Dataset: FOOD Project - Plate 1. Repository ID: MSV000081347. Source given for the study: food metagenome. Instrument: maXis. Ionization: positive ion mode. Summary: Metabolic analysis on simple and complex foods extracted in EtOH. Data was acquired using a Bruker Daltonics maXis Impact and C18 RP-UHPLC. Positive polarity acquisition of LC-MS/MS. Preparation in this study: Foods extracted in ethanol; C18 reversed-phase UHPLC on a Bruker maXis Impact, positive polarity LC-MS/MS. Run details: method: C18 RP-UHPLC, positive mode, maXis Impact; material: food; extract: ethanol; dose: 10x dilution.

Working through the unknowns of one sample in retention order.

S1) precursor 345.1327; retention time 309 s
{"mzs": [130.9998, 149.0105, 150.0303, 151.0761, 161.0596, 163.0742, 178.0274, 181.0500, 182.0514, 191.0680, 192.0735, 196.0359, 211.0591, 212.0618, 214.0485, 299.0873, 313.0719, 314.0805, 327.0869, 328.0905, 343.1176, 345.1312], "intensities": [5, 7, 7, 4, 7, 4, 7, 100, 6, 23, 5, 16, 48, 7, 4, 6, 5, 5, 6, 10, 18, 7], "ion": ["", "", "", "C9H11O2+", "C10H9O2+", "C10H11O2+", "", "C9H9O4+", "", "", "", "C9H8O5+•", "C10H11O5+", "", "", "", "", "", "", "", "", "precursor"]}
-> C19H21O6+; most likely C19H20O6 as [M+H]+. No structure assigned. (p = 0.90)

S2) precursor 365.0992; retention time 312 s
{"mzs": [161.0573, 335.0114, 335.0514, 336.0542, 350.0757, 365.0995], "intensities": [5, 5, 100, 19, 15, 70], "ion": ["C8H10NaO2+", "", "C17H12NaO6+ (loss of C2H6)", "", "C18H15NaO6+•", "precursor"]}
-> [M+Na]+ of C19H18O6; a weak lead is 6-Demethoxytangeretin, COc1ccc(-c2cc(=O)c3c(OC)cc(OC)c(OC)c3o2)cc1 or something close to it. Class: Flavonoids. (p = 0.62).
Ranked candidates for C19H18O6 [M+Na]+: Scutellarein tetramethyl ether, COc1ccc(-c2cc(=O)c3c(OC)c(OC)c(OC)cc3o2)cc1 0.30; 6-Demethoxytangeretin, COc1ccc(-c2cc(=O)c3c(OC)cc(OC)c(OC)c3o2)cc1 0.07; something else 0.63

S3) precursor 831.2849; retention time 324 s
{"mzs": [395.0739, 396.0770, 410.0972, 411.1003, 425.1203, 426.1239, 427.1283, 428.1321], "intensities": [10, 3, 10, 5, 100, 54, 14, 2], "ion": ["C19H16NaO8+", "", "C20H19NaO8+•", "", "C21H22NaO8+", "C30H18O3+•", "", ""]}
-> Ion formula probably C42H48NaO16+. (p = 0.73)
